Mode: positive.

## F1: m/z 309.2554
strong (>30%): 309.255 [C23H33+ precursor] 145.100 [C11H13+]
medium (5-30%): 81.069 [C6H9+] 149.131 [C11H17+] 107.085 [C8H11+] 93.069 [C7H9+] 201.162 [C15H21+] 199.147 [C15H19+] 105.069 [C8H9+] 147.115 [C11H15+]
ID: Best ion formula, uncertain: C23H33+. Possibly formed in the source. Retention time: 384 s.

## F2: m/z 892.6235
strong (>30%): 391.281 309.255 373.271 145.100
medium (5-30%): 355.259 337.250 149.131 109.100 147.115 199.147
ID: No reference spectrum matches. No formula scored well. Low-mass fragments fit 149.131 C11H17+, 147.115 C11H15+, 145.100 C11H13+, 109.100 C8H13+. Retention time: 386 s.

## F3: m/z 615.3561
strong (>30%): 162.054 [C9H8NO2+] 208.059 [C10H10NO4+] 126.021 464.265 [C28H36N2O4+•] 462.262
medium (5-30%): 463.267 [C26H39O7+] 482.274 [C28H38N2O5+•] 337.249 [C24H33O+] 190.048 [C10H8NO3+] 128.016
ID: Best ion formula, uncertain: C34H51N2O8+. Retention time: 388 s.

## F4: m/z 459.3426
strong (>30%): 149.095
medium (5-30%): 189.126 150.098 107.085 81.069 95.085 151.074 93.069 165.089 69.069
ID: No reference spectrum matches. Ranked ion formulas (unconfirmed): C29H47O4+ (91% of fragment height). If C29H47O4+: assigned ions: 189.126 C13H17O+, 165.089 C10H13O2+, 151.074 C9H11O2+, 149.095 C10H13O+, 107.085 C8H11+, 95.085 C7H11+, 93.069 C7H9+, 81.069 C6H9+, 69.069 C5H9+. Retention time: 400 s.

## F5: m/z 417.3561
strong (>30%): 417.355 [C25H45N4O+ precursor] 72.080 [C4H10N+]
medium (5-30%): 114.102 [C5H12N3+] 67.054 [C5H7+] 91.054 [C7H7+] 105.069 [C8H9+] 81.069 [C6H9+] 69.069 [C5H9+] 97.075 [C5H9N2+] 95.085 [C7H11+]
ID: Likely formula C25H44N4O ([M+H]+, ion C25H45N4O+). Retention time: 400 s.

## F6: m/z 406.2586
strong (>30%): 126.021 [C2H8NO3S+] 333.324 95.060
medium (5-30%): 360.333 81.069 [C6H9+] 108.011 [C2H6NO2S+] 69.069 [C5H9+] 67.054 [C5H7+] 55.054 [C4H7+] 362.350
ID: Likely formula C20H39NO5S ([M+H]+, ion C20H40NO5S+). Class: Fatty Acyls. A better scan would help confirm this. Retention time: 405 s.

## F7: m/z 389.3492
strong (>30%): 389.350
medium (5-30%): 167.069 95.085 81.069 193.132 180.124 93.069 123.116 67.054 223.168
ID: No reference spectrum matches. No formula scored well. Low-mass fragments fit 123.116 C9H15+, 95.085 C7H11+, 93.069 C7H9+, 81.069 C6H9+, 67.054 C5H7+. Retention time: 419 s.

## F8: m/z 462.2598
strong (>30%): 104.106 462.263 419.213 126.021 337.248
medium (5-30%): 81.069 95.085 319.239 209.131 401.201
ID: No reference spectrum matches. No formula scored well. Low-mass fragments fit 104.106 C5H14NO+, 95.085 C7H11+, 81.069 C6H9+. Often a marker: 104.106 (choline); isomers are possible. Retention time: 422 s.

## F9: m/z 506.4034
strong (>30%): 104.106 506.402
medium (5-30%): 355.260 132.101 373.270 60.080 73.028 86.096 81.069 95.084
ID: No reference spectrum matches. Ranked ion formulas (unconfirmed): C27H56NO7+ (79% of fragment height). Low-mass fragments fit 132.101 C6H14NO2+, 104.106 C5H14NO+, 95.084 C7H11+, 86.096 C5H12N+, 81.069 C6H9+, 73.028 C3H5O2+, 60.080 C3H10N+. Often a marker: 104.106 (choline); isomers are possible. Retention time: 425 s.

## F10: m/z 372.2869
strong (>30%): 72.044 [C3H6NO+] 91.054 [C7H7+] 79.053 [C6H7+] 105.069 [C8H9+] 372.284 [C24H38NO2+ precursor] 93.069 [C7H9+]
medium (5-30%): 81.069 [C6H9+] 131.084 [C10H11+] 119.085 [C9H11+] 117.069 [C9H9+]
ID: Likely formula C24H37NO2 ([M+H]+, ion C24H38NO2+). Retention time: 433 s.

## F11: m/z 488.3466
strong (>30%): 86.096 [C5H12N+] 136.078
medium (5-30%): 470.338 [C26H49NO4P+ loss of H2O] 70.064 [C4H8N+] 118.067 71.049 [C4H7O+] 249.161 [C19H21+] 146.062 101.041 119.052
ID: A weak lead: LPC O-18:2, C26H52NO6P, [M+H-H2O]+. This ion alone may not settle the call. Retention time: 441 s.

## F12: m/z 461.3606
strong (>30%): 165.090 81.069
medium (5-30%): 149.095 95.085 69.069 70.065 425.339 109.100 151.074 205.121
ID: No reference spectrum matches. No formula scored well. Neutral losses: 2 H2O to 425.339. Low-mass fragments fit 149.095 C10H13O+, 109.100 C8H13+, 95.085 C7H11+, 81.069 C6H9+, 70.065 C4H8N+, 69.069 C5H9+. Often a marker: 70.065 (proline immonium); isomers are possible. Retention time: 442 s.

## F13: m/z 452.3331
strong (>30%): 357.276 [C24H37O2+ loss of C2H9NO3]
medium (5-30%): 95.085 [C7H11+] 81.069 [C6H9+] 119.084 [C9H11+] 67.054 [C5H7+] 107.085 [C8H11+] 147.115 [C11H15+] 135.116 [C10H15+] 93.069 [C7H9+] 149.131 [C11H17+]
ID: Tentatively CC(=O)OC1CC2CC(O)CCC2(C)C2CCC3(C)C(C(C)CCC(=O)O)CCC3C12 or a related isomer (C26H42O5, [M+NH4]+). Class: Steroids and steroid derivatives. Retention time: 445 s.
Candidates for C26H42O5 [M+NH4]+, with the chance of each: CC(=O)OC1CC2C(CCC3CC(O)CCC32C)C2CCC(C(C)CCC(=O)O)C12C: 0.15 | CC(=O)OC1CC2CC(O)CCC2(C)C2CCC3(C)C(C(C)CCC(=O)O)CCC3C12: 0.14 | CC(=O)OC1CCC2(C)C(C1)CC(O)C1C2CCC2(C)C(C(C)CCC(=O)O)CCC12: 0.05 | CC(=O)OC1CCC2(C)C(CCC3C2CC(O)C2(C)C(C(C)CCC(=O)O)CCC32)C1: 0.05 | CC(=O)OC1CCC2(C)C3CCC4(C)C(C(C)CCC(=O)O)CCC4C3CCC2(O)C1: 0.04 | something else: 0.57

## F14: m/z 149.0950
strong (>30%): 149.095 [C10H13O+ precursor] 121.028
medium (5-30%): 65.038 [C5H5+ loss of C5H8O] 121.039 121.100 [C9H13+ loss of CO] 93.069 [C7H9+ loss of C3H4O] 93.033 [C6H5O+ loss of C4H8] 105.069 [C8H9+ loss of C2H4O] 111.043 79.053 [C6H7+ loss of C4H6O]
ID: Ion formula C10H13O+; adduct and structure open. Retention time: 454 s.

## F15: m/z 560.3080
strong (>30%): 104.106 [C5H14NO+]
medium (5-30%): 86.096 [C5H12N+] 501.235 [C23H43KO7P+ loss of C3H9N] 560.305 [C26H52KNO7P+ precursor]
ID: Probably LPC 18:1, C26H52NO7P, as [M+K]+. Retention time: 455 s.

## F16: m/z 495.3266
strong (>30%): 58.065 [C3H8N+]
medium (5-30%): 340.290 339.286 59.068 98.983 104.106 [C5H14NO+] 184.072
weak (<5%): 76.075 [C3H10NO+] 69.069 [C5H9+] 55.054 [C4H7+]
ID: Best ion formula, uncertain: C24H43N6O5+. This spectrum alone may not be enough to confirm it. Retention time: 458 s.

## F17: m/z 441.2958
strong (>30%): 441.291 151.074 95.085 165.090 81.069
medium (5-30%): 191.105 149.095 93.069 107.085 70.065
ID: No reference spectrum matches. No formula scored well. Low-mass fragments fit 149.095 C10H13O+, 107.085 C8H11+, 95.085 C7H11+, 93.069 C7H9+, 81.069 C6H9+, 70.065 C4H8N+. Often a marker: 70.065 (proline immonium); isomers are possible. Retention time: 490 s.

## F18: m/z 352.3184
strong (>30%): 264.266 [C18H34N+ loss of C4H8O2]
medium (5-30%): 82.064 [C5H8N+] 252.266 [C17H34N+] 352.317 [C22H42NO2+ precursor] 95.085 [C7H11+] 67.054 [C5H7+] 81.069 [C6H9+] 282.276 [C18H36NO+ loss of C4H6O] 69.069 [C5H9+] 79.054 [C6H7+]
ID: Probably Cer 22:1;O2, C22H43NO3, as [M+H-H2O]+. Retention time: 494 s.

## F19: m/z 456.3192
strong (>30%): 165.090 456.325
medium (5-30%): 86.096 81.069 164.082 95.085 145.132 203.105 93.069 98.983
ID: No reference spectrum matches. Ranked ion formulas (unconfirmed): C27H42N3O3+ (87% of fragment height). If right, neutral C27H41N3O3, [M+H]+. If C27H42N3O3+: main product ions: 203.105 C13H15O2+, 165.090 C10H13O2+, 145.132 C7H17N2O+, 95.085 C7H11+, 93.069 C7H9+, 86.096 C5H12N+, 81.069 C6H9+. Retention time: 504 s.

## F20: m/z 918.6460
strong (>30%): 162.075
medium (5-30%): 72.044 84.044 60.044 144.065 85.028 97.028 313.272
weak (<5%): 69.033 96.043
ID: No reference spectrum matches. No formula scored well. Low-mass fragments fit 144.065 C6H10NO3+, 97.028 C5H5O2+, 85.028 C4H5O2+, 84.044 C4H6NO+, 72.044 C3H6NO+, 60.044 C2H6NO+. Often a marker: 84.044 (glutamate or glutamine fragment); isomers are possible. Retention time: 508 s.

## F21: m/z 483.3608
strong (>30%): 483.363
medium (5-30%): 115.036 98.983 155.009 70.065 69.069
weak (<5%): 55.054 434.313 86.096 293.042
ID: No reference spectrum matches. No formula scored well. Low-mass fragments fit 86.096 C5H12N+, 70.065 C4H8N+, 69.069 C5H9+, 55.054 C4H7+. Often a marker: 86.096 (leucine or isoleucine immonium), 70.065 (proline immonium); isomers are possible. Retention time: 518 s.

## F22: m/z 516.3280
strong (>30%): 133.100 [C10H13+] 149.095 [C10H13O+]
medium (5-30%): 91.053 [C7H7+] 189.110 [C9H17O4+] 57.070 [C4H9+] 171.100 [C9H15O3+] 85.064 [C5H9O+] 299.256 [C18H35O3+] 69.069 [C5H9+] 127.074 [C7H11O2+]
ID: Likely formula C30H42O6 ([M+NH4]+, ion C30H46NO6+). Retention time: 519 s.

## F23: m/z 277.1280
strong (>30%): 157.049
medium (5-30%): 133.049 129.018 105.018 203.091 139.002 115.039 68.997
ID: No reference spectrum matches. Ranked ion formulas (unconfirmed): C13H17N4O3+ (82% of fragment height). If right, neutral C13H16N4O3, [M+H]+. If C13H17N4O3+: assigned ions: 203.091 C10H11N4O+, 157.049 C8H5N4+, 133.049 C6H5N4+, 115.039 C5H7O3+, 105.018 C4HN4+, 68.997 C3HO2+. Retention time: 530 s.

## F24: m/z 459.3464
strong (>30%): 165.091 [C10H13O2+]
medium (5-30%): 441.337 149.096 [C10H13O+] 81.070 [C6H9+] 69.070 [C5H9+] 109.101 [C8H13+] 459.345 [C29H47O4+ precursor] 95.085 [C7H11+] 177.090 [C11H13O2+] 55.054 [C4H7+]
ID: Ion formula C29H47O4+; adduct and structure open. Class: Prenol lipids. A better scan would help confirm this. Retention time: 532 s.

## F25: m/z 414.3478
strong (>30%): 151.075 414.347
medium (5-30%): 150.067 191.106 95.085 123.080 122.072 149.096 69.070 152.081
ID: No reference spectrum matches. No formula scored well. Low-mass fragments fit 123.080 C8H11O+, 95.085 C7H11+, 69.070 C5H9+. Retention time: 533 s.

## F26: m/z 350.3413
strong (>30%): 88.112 [C5H14N+] 350.341 [C23H44NO+ precursor] 71.085 [C5H11+] 69.070 [C5H9+]
medium (5-30%): 55.054 [C4H7+] 81.070 [C6H9+] 95.085 [C7H11+] 83.085 [C6H11+] 67.054 [C5H7+] 86.096 [C5H12N+]
ID: [M+H]+ of C23H43NO; probably amylamine-C18:2, CCCCCC=CCC=CCCCCCCCC(=O)NCCCCC or a near isomer. Class: Fatty Acyls. Retention time: 534 s.
Candidates for C23H43NO [M+H]+, with the chance of each: amylamine-C18:2, CCCCCC=CCC=CCCCCCCCC(=O)NCCCCC: 0.36 | something else: 0.64

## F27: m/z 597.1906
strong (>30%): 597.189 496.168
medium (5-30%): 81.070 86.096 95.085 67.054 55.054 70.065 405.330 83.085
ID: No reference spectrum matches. No formula scored well. Low-mass fragments fit 95.085 C7H11+, 86.096 C5H12N+, 83.085 C6H11+, 81.070 C6H9+, 70.065 C4H8N+, 67.054 C5H7+, 55.054 C4H7+. Often a marker: 86.096 (leucine or isoleucine immonium), 70.065 (proline immonium); isomers are possible. Retention time: 539 s.

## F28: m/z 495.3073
strong (>30%): 98.984 [H4O4P+] 155.010 [C3H8O5P+]
medium (5-30%): 229.047 173.021 81.070 [C6H9+] 95.085 [C7H11+] 97.101 [C7H13+] 83.085 [C6H11+] 109.101 [C8H13+] 67.054 [C5H7+]
ID: Likely formula C24H47O8P ([M+H]+, ion C24H48O8P+). Class: Glycerophospholipids. Retention time: 542 s.

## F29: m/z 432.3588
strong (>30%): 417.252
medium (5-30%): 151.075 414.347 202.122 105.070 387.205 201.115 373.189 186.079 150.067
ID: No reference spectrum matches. No formula scored well. Neutral losses: H2O to 414.347. Low-mass fragments fit 151.075 C9H11O2+, 105.070 C8H9+. Retention time: 543 s.

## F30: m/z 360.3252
strong (>30%): 105.070 [C8H9+] 360.324 [C24H42NO+ precursor] 122.096 [C8H12N+]
medium (5-30%): 57.070 [C4H9+] 71.085 [C5H11+]
ID: Best ion formula, uncertain: C24H42NO+. Retention time: 544 s.

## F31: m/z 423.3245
strong (>30%): 165.091 [C10H13O2+] 81.070 [C6H9+] 95.085 [C7H11+]
medium (5-30%): 109.101 [C8H13+] 205.122 69.070 [C5H9+] 107.085 [C8H11+] 93.070 [C7H9+] 149.132 [C11H17+] 423.324 [C29H43O2+ precursor]
ID: Best ion formula, uncertain: C29H43O2+. A better scan would help confirm this. Retention time: 551 s.
Candidates, with the chance of each: CC(C)=CCCC(C)=CC=CC(C)=CCCC1(C)CCc2c(C)c(O)c(C)c(C)c2O1 as [M+H]+: 0.14 | Vatiquinone, CC(C)=CCCC(C)=CCCC(C)=CCCC(C)(O)CCC1=C(C)C(=O)C(C)=C(C)C1=O as [M+H-H2O]+: 0.13 | something else: 0.73

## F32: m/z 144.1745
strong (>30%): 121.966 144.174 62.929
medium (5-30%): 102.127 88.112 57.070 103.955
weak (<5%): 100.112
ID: Best ion formula, uncertain: C9H22N+. Some main peaks are unassigned, so the spectrum may be mixed. Retention time: 552 s.

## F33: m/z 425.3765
strong (>30%): 81.070 [C6H9+] 95.085 [C7H11+] 167.070 109.101 [C8H13+]
medium (5-30%): 121.101 [C9H13+] 69.070 [C5H9+] 119.085 [C9H11+] 107.085 [C8H11+] 93.069 [C7H9+] 123.116 [C9H15+]
ID: Ion formula C30H49O+; adduct and structure open. A better scan would help confirm this. Retention time: 554 s.

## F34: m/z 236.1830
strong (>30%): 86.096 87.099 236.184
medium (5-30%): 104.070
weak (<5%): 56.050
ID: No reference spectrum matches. No formula scored well. Retention time: 596 s.

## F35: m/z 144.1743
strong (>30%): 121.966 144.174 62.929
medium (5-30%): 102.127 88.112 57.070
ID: Best ion formula, uncertain: C9H22N+. Some main peaks are unassigned, so the spectrum may be mixed. Retention time: 597 s.

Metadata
Organism or sample type: Mus musculus
MS platform: Q Exactive
Strain: C57BL/6J
Method: Q Exactive
Material: feces
Title: Hyperglycemic Gut Antibiotic Resilience
Keywords: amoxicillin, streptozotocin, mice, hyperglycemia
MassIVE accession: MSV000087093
